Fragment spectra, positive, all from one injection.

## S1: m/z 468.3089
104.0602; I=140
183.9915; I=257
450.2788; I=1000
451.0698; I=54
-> The ion is C22H47NO7P+. This scan alone may not settle the call. Much of the strong signal is not assigned to this ion. tR 12.9 min.

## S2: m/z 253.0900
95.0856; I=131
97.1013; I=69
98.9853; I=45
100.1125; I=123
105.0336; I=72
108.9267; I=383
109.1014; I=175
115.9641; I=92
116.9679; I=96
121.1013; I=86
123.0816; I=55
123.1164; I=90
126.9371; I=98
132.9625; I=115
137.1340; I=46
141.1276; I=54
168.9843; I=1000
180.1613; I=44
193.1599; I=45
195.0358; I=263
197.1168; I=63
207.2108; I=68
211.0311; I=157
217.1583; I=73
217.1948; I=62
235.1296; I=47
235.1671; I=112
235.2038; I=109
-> By mass alone: 123.1164 C9H15+, 121.1013 C9H13+, 109.1014 C8H13+, 97.1013 C7H13+, 95.0856 C7H11+. No formula scored well. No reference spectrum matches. tR 13.1 min.

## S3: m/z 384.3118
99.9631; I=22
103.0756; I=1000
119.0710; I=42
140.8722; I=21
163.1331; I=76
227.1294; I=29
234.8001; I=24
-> Ranked ion formulas (unconfirmed): C22H42NO4+, score 0.59. The first would be C22H41NO4 as [M+H]+. Under C22H42NO4+: peaks explained: 163.1331 C8H19O3+, 119.0710 C5H11O3+, 103.0756 C5H11O2+. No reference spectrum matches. tR 13.7 min.

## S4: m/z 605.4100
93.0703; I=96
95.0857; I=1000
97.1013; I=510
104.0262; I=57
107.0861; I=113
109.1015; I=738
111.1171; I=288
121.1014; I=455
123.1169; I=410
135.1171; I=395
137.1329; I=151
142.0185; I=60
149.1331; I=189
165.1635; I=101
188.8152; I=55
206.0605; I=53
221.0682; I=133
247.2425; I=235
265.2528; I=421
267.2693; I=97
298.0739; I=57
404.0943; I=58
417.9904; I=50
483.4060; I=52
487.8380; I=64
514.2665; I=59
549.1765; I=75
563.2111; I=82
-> By mass alone: 165.1635 C12H21+, 149.1331 C11H17+, 137.1329 C10H17+, 135.1171 C10H15+, 123.1169 C9H15+, 121.1014 C9H13+, 111.1171 C8H15+, 109.1015 C8H13+, 107.0861 C8H11+, 97.1013 C7H13+, 95.0857 C7H11+, 93.0703 C7H9+. No formula scored well. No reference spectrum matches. tR 13.7 min.

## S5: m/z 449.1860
97.0051; I=85 <CH6O3P+>
98.9844; I=53 <H4O4P+>
117.0103; I=1000
137.0001; I=141 <C3H6O4P+>
147.0208; I=479 <C5H8O3P+>
149.0365; I=123 <C5H10O3P+>
155.0106; I=203
159.0206; I=45 <C6H8O3P+>
165.0314; I=279 <C5H10O4P+>
179.0471; I=129 <C6H12O4P+>
193.0262; I=60
197.0573; I=51
210.9924; I=47 <C5H9O5P2+>
211.0399; I=57 <C13H7O3+>
213.0079; I=162 <C5H11O5P2+>
215.0832; I=55 <C10H16O3P+>
229.0031; I=24
243.0185; I=748 <C6H13O6P2+>
305.0351; I=22
313.2742; I=135
323.1777; I=38
331.0869; I=38
353.1884; I=55 <C19H30O4P+ (loss of CH5O3P)>
361.0970; I=131 <C15H23O6P2+ (loss of C5H12O)>
371.1993; I=42
387.1489; I=32
417.1601; I=123 <C19H31O6P2+ (loss of CH4O)>
449.1847; I=48 <C20H35O7P2+ (precursor)>
-> Best ion formula, uncertain: C20H35O7P2+. tR 14.5 min.

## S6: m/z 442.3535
95.0858; I=52 <C7H11+>
97.1015; I=41 <C7H13+>
103.0392; I=58 <C4H7O3+>
109.1015; I=50 <C8H13+>
111.1171; I=19 <C8H15+>
119.0857; I=12 <C9H11+>
121.1013; I=15 <C9H13+>
123.0808; I=7
123.1171; I=32 <C9H15+>
125.1329; I=7
133.1014; I=21 <C10H13+>
137.0962; I=8
137.1329; I=14 <C10H17+>
144.1021; I=120 <C7H14NO2+>
145.0497; I=204 <C6H9O4+>
147.1168; I=18 <C11H15+>
149.1331; I=8 <C11H17+>
157.0496; I=15 <C7H9O4+>
161.1327; I=15 <C12H17+>
163.1478; I=7
175.1484; I=8
204.1233; I=18 <C9H18NO4+>
219.2105; I=12 <C16H27+>
221.2266; I=20 <C16H29+>
239.2373; I=16 <C16H31O+>
245.2264; I=40
263.2371; I=24 <C18H31O+ (loss of C7H17NO4)>
442.3535; I=1000 <C25H48NO5+ (precursor)>
-> Best ion formula, uncertain: C25H48NO5+. tR 14.6 min.

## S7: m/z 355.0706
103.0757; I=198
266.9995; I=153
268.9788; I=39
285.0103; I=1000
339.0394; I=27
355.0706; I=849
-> Likely siloxane background ion. tR 14.6 min.

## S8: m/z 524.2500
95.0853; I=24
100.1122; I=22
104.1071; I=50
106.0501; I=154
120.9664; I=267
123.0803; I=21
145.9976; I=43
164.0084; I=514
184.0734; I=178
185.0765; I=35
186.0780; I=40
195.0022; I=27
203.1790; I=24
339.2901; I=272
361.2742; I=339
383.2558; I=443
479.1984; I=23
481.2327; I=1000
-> By mass alone: 106.0501 C3H8NO3+, 104.1071 C5H14NO+. No formula scored well. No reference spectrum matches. tR 14.7 min.

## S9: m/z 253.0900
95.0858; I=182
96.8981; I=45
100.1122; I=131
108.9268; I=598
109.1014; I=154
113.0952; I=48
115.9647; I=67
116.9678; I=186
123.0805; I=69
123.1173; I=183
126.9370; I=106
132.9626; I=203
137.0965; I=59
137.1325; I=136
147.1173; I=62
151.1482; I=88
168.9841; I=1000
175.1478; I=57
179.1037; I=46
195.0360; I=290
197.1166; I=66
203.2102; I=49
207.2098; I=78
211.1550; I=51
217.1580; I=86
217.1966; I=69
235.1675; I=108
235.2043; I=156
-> By mass alone: 147.1173 C11H15+, 137.0965 C9H13O+, 123.1173 C9H15+, 123.0805 C8H11O+, 109.1014 C8H13+, 95.0858 C7H11+. No formula scored well. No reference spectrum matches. tR 14.9 min.

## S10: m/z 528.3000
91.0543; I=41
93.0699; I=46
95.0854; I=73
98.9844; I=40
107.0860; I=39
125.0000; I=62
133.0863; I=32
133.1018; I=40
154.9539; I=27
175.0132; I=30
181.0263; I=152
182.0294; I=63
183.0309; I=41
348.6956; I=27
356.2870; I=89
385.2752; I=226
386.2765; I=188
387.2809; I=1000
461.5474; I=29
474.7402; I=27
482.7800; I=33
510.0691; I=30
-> Mass differences fit C2H8NO4P to 387.2809. By mass alone: 95.0854 C7H11+. No formula scored well. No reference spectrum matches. tR 15.1 min.

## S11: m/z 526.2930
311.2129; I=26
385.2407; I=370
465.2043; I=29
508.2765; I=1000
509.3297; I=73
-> The ion is C27H45NO7P+. This scan alone may not settle the call. tR 15.4 min.

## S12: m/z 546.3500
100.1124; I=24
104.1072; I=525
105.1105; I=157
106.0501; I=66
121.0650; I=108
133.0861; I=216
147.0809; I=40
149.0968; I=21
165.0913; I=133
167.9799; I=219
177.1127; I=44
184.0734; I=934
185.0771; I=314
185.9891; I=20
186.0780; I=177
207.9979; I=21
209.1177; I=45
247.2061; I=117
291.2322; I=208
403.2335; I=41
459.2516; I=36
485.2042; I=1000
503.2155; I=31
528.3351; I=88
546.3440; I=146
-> By mass alone: 133.0861 C6H13O3+, 121.0650 C8H9O+, 106.0501 C3H8NO3+, 104.1072 C5H14NO+. Possible markers: 133.0861 (polyethylene glycol unit), 104.1072 (choline). No formula scored well. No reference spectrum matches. tR 15.6 min.

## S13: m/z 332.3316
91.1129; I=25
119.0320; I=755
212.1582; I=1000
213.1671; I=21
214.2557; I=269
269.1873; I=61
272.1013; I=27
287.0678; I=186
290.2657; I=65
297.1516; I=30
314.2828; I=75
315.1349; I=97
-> The ion is C23H42N+. This scan alone may not settle the call. Much of the strong signal is not assigned to this ion. tR 16.0 min.

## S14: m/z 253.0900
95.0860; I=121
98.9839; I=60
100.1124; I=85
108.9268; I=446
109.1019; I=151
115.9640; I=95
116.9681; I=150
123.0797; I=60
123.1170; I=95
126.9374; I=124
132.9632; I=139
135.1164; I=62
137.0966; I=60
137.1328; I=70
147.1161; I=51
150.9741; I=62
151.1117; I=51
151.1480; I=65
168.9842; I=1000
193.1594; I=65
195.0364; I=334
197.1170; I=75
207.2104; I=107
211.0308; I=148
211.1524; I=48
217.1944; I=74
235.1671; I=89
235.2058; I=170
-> By mass alone: 137.0966 C9H13O+, 135.1164 C10H15+, 123.1170 C9H15+, 109.1019 C8H13+, 95.0860 C7H11+. No formula scored well. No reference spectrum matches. tR 16.0 min.

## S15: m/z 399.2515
98.9845; I=173 <H4O4P+>
101.0600; I=127 <C5H9O2+>
101.0964; I=179 <C6H13O+>
111.0444; I=240 <C6H7O2+>
125.0000; I=89 <C2H6O4P+>
129.0550; I=151 <C6H9O3+>
143.0107; I=228 <C2H8O5P+>
199.0733; I=1000 <C6H16O5P+>
296.2948; I=163
299.1618; I=147 <C12H28O6P+ (loss of C6H12O)>
339.2537; I=45
340.2534; I=31
381.3125; I=30
-> [M+H]+ of C18H39O7P; probably Tri(butoxyethyl)phosphate, CCCCOCCOP(=O)(OCCOCCCC)OCCOCCCC or a near isomer. Likely class: Organic phosphoric acids and derivatives. tR 16.2 min.
Chance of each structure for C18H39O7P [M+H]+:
  Tri(butoxyethyl)phosphate, CCCCOCCOP(=O)(OCCOCCCC)OCCOCCCC (45%)
  none of these (55%)

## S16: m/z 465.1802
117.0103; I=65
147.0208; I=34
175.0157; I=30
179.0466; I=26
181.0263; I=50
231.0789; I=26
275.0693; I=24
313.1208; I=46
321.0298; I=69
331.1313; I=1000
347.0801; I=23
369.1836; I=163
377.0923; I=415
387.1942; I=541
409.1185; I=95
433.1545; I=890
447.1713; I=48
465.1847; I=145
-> Mass differences fit CH4O to 433.1545. Ranked ion formulas (unconfirmed): C20H35O8P2+, score 0.60. The first would be C20H34O8P2 as [M+H]+. Under C20H35O8P2+: main product ions: 447.1713 C20H33O7P2+, 433.1545 C19H31O7P2+, 409.1185 C16H27O8P2+, 377.0923 C15H23O7P2+, 369.1836 C19H30O5P+, 321.0298 C11H15O7P2+, 313.1208 C15H22O5P+, 181.0263 C5H10O5P+. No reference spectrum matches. tR 16.6 min.

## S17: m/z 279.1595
95.0858; I=120 <C7H11+ (loss of C9H12O4)>
96.9550; I=67
109.1015; I=143 <C8H13+ (loss of C8H10O4)>
121.1014; I=89 <C9H13+ (loss of C7H10O4)>
123.0807; I=60 <C8H11O+ (loss of C8H12O3)>
123.1172; I=164 <C9H15+ (loss of C7H8O4)>
137.0967; I=95 <C9H13O+ (loss of C7H10O3)>
149.0233; I=1000 <C8H5O3+ (loss of C8H18O)>
149.1330; I=60 <C11H17+ (loss of C5H6O4)>
159.0137; I=52
163.1473; I=71
196.9265; I=49
201.0456; I=82
219.0555; I=113
243.2099; I=87
244.2151; I=94
261.2203; I=241
262.2248; I=253
-> Ion C16H23O4+, likely [M+H]+ of C16H22O4; structure open. Likely class: Benzene and substituted derivatives. This scan alone may not settle the call. tR 17.2 min.
Chance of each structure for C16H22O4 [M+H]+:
  Dibutyl phthalate, CCCCOC(=O)c1ccccc1C(=O)OCCCC (30%)
  Diisobutyl phthalate, CC(C)COC(=O)c1ccccc1C(=O)OCC(C)C (5%)
  none of these (65%)

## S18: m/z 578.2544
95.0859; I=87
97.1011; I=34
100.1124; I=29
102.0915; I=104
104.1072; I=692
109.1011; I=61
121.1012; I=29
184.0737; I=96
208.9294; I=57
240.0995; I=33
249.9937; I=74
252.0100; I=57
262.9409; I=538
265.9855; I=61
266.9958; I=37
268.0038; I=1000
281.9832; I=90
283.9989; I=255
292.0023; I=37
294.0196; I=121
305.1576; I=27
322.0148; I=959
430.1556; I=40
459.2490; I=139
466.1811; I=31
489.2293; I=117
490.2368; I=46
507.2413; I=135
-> By mass alone: 109.1011 C8H13+, 104.1072 C5H14NO+, 102.0915 C5H12NO+, 95.0859 C7H11+. Possible markers: 104.1072 (choline). No formula scored well. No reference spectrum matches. tR 17.8 min.

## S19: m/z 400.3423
95.0857; I=21 <C7H11+>
97.1013; I=7
109.1015; I=19 <C8H13+>
111.1165; I=7
123.1169; I=16 <C9H15+>
125.1324; I=8
137.1325; I=16 <C10H17+>
144.1021; I=85 <C7H14NO2+>
145.1058; I=19
221.2267; I=8
239.2373; I=76 <C16H31O+ (loss of C7H15NO3)>
240.2405; I=61
257.2472; I=19 <C16H33O2+ (loss of C7H13NO2)>
258.2517; I=14
311.2924; I=7
341.2690; I=254 <C20H37O4+ (loss of C3H9N)>
342.2723; I=312
383.3329; I=6
400.3430; I=1000 <C23H46NO4+ (precursor)>
-> The ion is C23H46NO4+. Likely class: Fatty Acyls. tR 17.9 min.

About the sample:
Organism or sample type: Mus musculus
Acquired on: LTQ Orbitrap Velos
Run details: material: lung; method: lipidomics LC-MS/MS positive mode, LTQ Orbitrap Velos; time: 2 days
Data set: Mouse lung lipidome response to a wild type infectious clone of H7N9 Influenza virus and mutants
Tags: omics, lipidomics, H7N9
Accession: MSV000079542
